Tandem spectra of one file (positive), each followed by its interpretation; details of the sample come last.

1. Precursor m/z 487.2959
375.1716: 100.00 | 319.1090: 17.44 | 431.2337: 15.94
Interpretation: Tentatively CC(C)(C)c1cc2c(c(C(C)(C)C)c1)OP(=O)(O)Oc1c(cc(C(C)(C)C)cc1C(C)(C)C)C2 (C29H43O4P, [M+H]+). Likely class: Organic phosphoric acids and derivatives. Confidence 0.53. Eluted at 6.0 min.
Peaks:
  319.1090: C17H20O4P+
  375.1716: C21H28O4P+
  431.2337: C25H36O4P+
Structure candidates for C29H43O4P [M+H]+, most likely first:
  53% CC(C)(C)c1cc2c(c(C(C)(C)C)c1)OP(=O)(O)Oc1c(cc(C(C)(C)C)cc1C(C)(C)C)C2
  4% CC(C)(C)c1ccc2c(C(C)(C)C)c1Cc1c(C(C)(C)C)ccc(c1C(C)(C)C)OP(=O)(O)O2
  4% COP1(=O)Oc2c(cc(C(C)(C)C)cc2C(C)(C)C)-c2cc(C(C)(C)C)cc(C(C)(C)C)c2O1
  4% CC(C)(C)c1cc2c(c(C(C)(C)C)c1)Cc1c(cc(C(C)(C)C)cc1C(C)(C)C)OP(=O)(O)O2
  35% other

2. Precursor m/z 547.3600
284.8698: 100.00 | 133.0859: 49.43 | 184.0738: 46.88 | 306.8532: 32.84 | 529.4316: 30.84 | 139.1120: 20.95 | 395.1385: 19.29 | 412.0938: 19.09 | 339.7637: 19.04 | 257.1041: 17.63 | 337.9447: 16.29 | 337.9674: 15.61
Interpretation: By mass alone: 139.1120 C9H15O+, 133.0859 C6H13O3+. Often a marker: 133.0859 (polyethylene glycol unit); isomers are possible. No confident formula. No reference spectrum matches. Eluted at 6.1 min.

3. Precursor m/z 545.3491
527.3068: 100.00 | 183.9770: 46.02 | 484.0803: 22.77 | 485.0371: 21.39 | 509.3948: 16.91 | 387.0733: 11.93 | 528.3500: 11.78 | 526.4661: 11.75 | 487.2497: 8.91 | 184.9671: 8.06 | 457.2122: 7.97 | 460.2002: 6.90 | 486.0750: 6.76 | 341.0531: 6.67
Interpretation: Ion formula probably C31H50N2O4P+. Another ion of the same compound would help confirm this. Much of the strong signal is not assigned to this ion. Eluted at 6.2 min.

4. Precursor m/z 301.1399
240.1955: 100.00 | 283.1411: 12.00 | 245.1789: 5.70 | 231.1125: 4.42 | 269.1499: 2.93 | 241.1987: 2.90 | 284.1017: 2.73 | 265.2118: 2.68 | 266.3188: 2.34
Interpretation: Composition C16H22NaO4+; not identified further. Another ion of the same compound would help confirm this. Eluted at 6.3 min.

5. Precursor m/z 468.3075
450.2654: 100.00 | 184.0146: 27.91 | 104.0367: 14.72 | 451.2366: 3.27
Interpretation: Composition C22H47NO7P+; not identified further. This scan alone may not settle the call. Much of the strong signal is not assigned to this ion. Eluted at 6.4 min.

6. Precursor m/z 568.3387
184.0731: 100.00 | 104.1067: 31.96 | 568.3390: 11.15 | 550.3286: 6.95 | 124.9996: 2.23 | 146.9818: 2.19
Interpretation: Probably LPC 22:6, C30H50NO7P, as [M+H]+. Confidence 0.84. Eluted at 6.5 min.
Peaks:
  104.1067: C5H14NO+
  184.0731: C5H15NO4P+
  550.3286: C30H49NO6P+
  568.3390: C30H51NO7P+ (precursor)

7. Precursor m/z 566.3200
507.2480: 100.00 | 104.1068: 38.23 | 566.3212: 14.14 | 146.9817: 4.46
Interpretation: Probably LPC 20:4, C28H50NO7P, as [M+Na]+. Confidence 0.89. Eluted at 6.7 min.
Peaks:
  104.1068: C5H14NO+
  146.9817: C2H5NaO4P+
  507.2480: C25H41NaO7P+
  566.3212: C28H50NNaO7P+ (precursor)

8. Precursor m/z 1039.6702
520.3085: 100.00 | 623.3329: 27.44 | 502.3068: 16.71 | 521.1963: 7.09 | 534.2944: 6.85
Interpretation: Ion formula probably C52H101N2O14P2+. This scan alone may not settle the call. Much of the strong signal is not assigned to this ion. Eluted at 6.8 min.

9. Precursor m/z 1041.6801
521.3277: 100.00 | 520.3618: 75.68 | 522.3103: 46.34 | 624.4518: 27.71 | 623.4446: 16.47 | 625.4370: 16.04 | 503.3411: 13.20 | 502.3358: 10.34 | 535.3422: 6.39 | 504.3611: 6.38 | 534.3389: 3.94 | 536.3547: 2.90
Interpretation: Ion formula probably C52H101N2O14P2+. What was isolated is the M+2 isotope of that ion. Eluted at 6.9 min.

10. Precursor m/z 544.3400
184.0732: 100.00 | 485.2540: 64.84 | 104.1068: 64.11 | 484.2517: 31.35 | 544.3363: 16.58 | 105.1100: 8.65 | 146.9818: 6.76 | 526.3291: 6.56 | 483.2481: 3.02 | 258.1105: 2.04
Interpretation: Probably LPC 20:4, C28H50NO7P, as [M+H]+. Confidence 0.75. Eluted at 6.9 min.
Peaks:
  104.1068: C5H14NO+
  184.0732: C5H15NO4P+
  526.3291: C28H49NO6P+
  544.3363: C28H51NO7P+ (precursor)

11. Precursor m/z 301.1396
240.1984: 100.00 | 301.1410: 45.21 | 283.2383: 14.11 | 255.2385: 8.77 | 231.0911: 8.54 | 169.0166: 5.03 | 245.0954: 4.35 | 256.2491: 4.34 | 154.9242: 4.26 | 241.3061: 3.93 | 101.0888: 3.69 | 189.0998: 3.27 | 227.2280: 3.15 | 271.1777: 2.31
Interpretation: Composition C16H22NaO4+; not identified further. Another ion of the same compound would help confirm this. Eluted at 7.0 min.

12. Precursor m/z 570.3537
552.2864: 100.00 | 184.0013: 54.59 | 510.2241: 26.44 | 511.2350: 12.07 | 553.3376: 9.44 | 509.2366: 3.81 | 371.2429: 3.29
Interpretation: Ion formula probably C30H53NO7P+. This scan alone may not settle the call. Much of the strong signal is not assigned to this ion. Eluted at 7.0 min.

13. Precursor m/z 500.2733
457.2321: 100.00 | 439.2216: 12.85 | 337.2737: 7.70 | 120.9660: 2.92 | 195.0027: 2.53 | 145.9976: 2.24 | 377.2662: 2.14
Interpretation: Tentatively the lipid LPE 18:2 (C23H44NO7P, [M+Na]+). Confidence 0.53. Eluted at 7.1 min.
Peaks:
  337.2737: C21H37O3+
  439.2216: C21H37NaO6P+
  457.2321: C21H39NaO7P+

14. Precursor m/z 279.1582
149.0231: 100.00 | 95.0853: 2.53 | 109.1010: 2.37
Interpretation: [M+H]+ of C16H22O4; a weak lead is Dibutyl phthalate, CCCCOC(=O)c1ccccc1C(=O)OCCCC or something close to it. Likely class: Benzene and substituted derivatives. Confidence 0.52. Eluted at 7.1 min.
Peaks:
  149.0231: C8H5O3+
Structure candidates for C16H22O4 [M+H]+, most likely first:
  52% Dibutyl phthalate, CCCCOC(=O)c1ccccc1C(=O)OCCCC
  7% Diisobutyl phthalate, CC(C)COC(=O)c1ccccc1C(=O)OCC(C)C
  5% MEHP, CCCCC(CC)COC(=O)c1ccccc1C(=O)O
  36% other

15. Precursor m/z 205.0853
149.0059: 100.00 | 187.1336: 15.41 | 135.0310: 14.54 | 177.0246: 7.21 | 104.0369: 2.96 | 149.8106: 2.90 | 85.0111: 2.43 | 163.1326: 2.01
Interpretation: Ion formula probably C12H13O3+. This scan alone may not settle the call. Much of the strong signal is not assigned to this ion. Eluted at 7.3 min.

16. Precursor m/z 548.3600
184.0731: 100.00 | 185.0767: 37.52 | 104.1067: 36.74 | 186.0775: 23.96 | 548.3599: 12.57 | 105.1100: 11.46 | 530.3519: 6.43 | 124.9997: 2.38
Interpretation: Tentatively the lipid LPC 20:3 (C28H52NO7P, [M+H]+). What was isolated is the M+2 isotope of that ion. Confidence 0.59. Eluted at 7.3 min.

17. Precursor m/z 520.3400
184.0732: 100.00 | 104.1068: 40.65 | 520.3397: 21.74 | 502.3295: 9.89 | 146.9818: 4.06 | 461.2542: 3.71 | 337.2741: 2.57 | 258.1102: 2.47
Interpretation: Ion C26H51NO7P+, likely [M+H]+ of C26H50NO7P; structure open. Likely class: Glycerophospholipids. Confidence 0.97. Eluted at 7.3 min.
Peaks:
  104.1068: C5H14NO+
  184.0732: C5H15NO4P+
  502.3295: C26H49NO6P+
  520.3397: C26H51NO7P+ (precursor)

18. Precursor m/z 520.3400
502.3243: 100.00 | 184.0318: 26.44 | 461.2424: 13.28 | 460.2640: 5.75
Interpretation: Composition C26H51NO7P+; not identified further. This scan alone may not settle the call. Eluted at 7.3 min.

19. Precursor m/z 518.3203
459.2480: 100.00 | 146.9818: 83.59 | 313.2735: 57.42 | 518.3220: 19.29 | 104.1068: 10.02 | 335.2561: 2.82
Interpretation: Tentatively the lipid LPC 16:0 (C24H50NO7P, [M+Na]+). Confidence 0.64. Eluted at 7.4 min.
Peaks:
  104.1068: C5H14NO+
  146.9818: C2H5NaO4P+
  313.2735: C19H37O3+
  459.2480: C21H41NaO7P+
  518.3220: C24H50NNaO7P+ (precursor)

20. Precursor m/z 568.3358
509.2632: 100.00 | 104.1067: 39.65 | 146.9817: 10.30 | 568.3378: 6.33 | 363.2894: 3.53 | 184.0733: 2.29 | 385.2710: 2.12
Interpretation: Ion C28H52NNaO7P+, likely [M+Na]+ of C28H52NO7P; structure open. Likely class: Glycerophospholipids. Confidence 0.93. Eluted at 7.4 min.
Peaks:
  104.1067: C5H14NO+
  146.9817: C2H5NaO4P+
  509.2632: C25H43NaO7P+
  568.3378: C28H52NNaO7P+ (precursor)

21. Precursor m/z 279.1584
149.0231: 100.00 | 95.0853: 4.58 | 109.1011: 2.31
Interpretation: [M+H]+ of C16H22O4; a weak lead is Dibutyl phthalate, CCCCOC(=O)c1ccccc1C(=O)OCCCC or something close to it. Likely class: Benzene and substituted derivatives. Confidence 0.52. Eluted at 7.4 min.
Peaks:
  95.0853: C7H11+
  149.0231: C8H5O3+
Structure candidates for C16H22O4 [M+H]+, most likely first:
  52% Dibutyl phthalate, CCCCOC(=O)c1ccccc1C(=O)OCCCC
  7% Diisobutyl phthalate, CC(C)COC(=O)c1ccccc1C(=O)OCC(C)C
  5% MEHP, CCCCC(CC)COC(=O)c1ccccc1C(=O)O
  36% other

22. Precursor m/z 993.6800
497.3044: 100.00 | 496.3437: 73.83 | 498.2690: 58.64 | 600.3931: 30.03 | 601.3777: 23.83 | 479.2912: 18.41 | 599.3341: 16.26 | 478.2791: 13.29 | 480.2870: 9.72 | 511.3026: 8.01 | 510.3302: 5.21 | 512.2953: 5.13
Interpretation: Ion formula probably C48H101N2O14P2+. What was isolated is the M+2 isotope of that ion. Confidence 0.51. Eluted at 7.5 min.

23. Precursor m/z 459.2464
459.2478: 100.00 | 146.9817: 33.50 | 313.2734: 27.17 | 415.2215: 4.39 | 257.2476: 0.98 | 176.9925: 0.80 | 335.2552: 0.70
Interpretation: [M+Na]+ of C21H41O7P; a weak lead is C=COP(=O)(O)OCC(O)COC(=O)CCCCCCCCCCCCCCC or something close to it. Likely class: Glycerophospholipids. Confidence 0.51. Eluted at 7.6 min.
Peaks:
  146.9817: C2H5NaO4P+
  313.2734: C19H37O3+
  415.2215: C19H37NaO6P+
  459.2478: C21H41NaO7P+ (precursor)
Structure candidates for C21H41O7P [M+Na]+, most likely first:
  25% C=COP(=O)(O)OCC(O)COC(=O)CCCCCCCCCCCCCCC
  10% CCCCCCCCCCCCCCCC(=O)OCC(O)COP1(=O)OCCO1 (in silico)
  65% other

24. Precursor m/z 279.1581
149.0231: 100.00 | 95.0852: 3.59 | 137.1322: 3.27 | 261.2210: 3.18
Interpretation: [M+H]+ of C16H22O4; a weak lead is Dibutyl phthalate, CCCCOC(=O)c1ccccc1C(=O)OCCCC or something close to it. Likely class: Benzene and substituted derivatives. Confidence 0.52. Eluted at 7.6 min.
Peaks:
  149.0231: C8H5O3+
Structure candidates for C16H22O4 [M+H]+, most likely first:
  52% Dibutyl phthalate, CCCCOC(=O)c1ccccc1C(=O)OCCCC
  7% Diisobutyl phthalate, CC(C)COC(=O)c1ccccc1C(=O)OCC(C)C
  5% MEHP, CCCCC(CC)COC(=O)c1ccccc1C(=O)O
  36% other

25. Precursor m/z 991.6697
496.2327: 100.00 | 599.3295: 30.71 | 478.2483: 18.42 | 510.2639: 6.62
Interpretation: Composition C48H101N2O14P2+; not identified further. This scan alone may not settle the call. Eluted at 7.7 min.

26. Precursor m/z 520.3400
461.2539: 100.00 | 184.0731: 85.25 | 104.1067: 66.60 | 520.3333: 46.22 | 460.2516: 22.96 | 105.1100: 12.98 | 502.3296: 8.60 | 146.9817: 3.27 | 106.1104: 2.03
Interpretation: Composition C26H51NO7P+; not identified further. Likely class: Glycerophospholipids. Confidence 1.00. Eluted at 7.7 min.
Peaks:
  104.1067: C5H14NO+
  184.0731: C5H15NO4P+
  502.3296: C26H49NO6P+
  520.3333: C26H51NO7P+ (precursor)

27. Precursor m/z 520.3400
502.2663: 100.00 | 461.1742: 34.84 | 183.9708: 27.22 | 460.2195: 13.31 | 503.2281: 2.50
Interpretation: Composition C26H51NO7P+; not identified further. This scan alone may not settle the call. Much of the strong signal is not assigned to this ion. Eluted at 7.7 min.

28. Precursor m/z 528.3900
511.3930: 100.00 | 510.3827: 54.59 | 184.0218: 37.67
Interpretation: Ion formula probably C29H54NO7+. This scan alone may not settle the call. Much of the strong signal is not assigned to this ion. Eluted at 7.7 min.

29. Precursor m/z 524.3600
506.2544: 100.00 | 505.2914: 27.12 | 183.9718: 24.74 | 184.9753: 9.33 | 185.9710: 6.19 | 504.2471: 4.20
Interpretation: Ion formula probably C26H53NO7P+. What was isolated is the M+2 isotope of that ion. Eluted at 7.7 min.

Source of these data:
Organism or sample type: Homo sapiens
Mass spectrometer: LTQ Velos ETD
Material: blood plasma
Clinical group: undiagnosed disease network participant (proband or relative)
Method: LC-MS/MS lipidomics, positive mode
Title: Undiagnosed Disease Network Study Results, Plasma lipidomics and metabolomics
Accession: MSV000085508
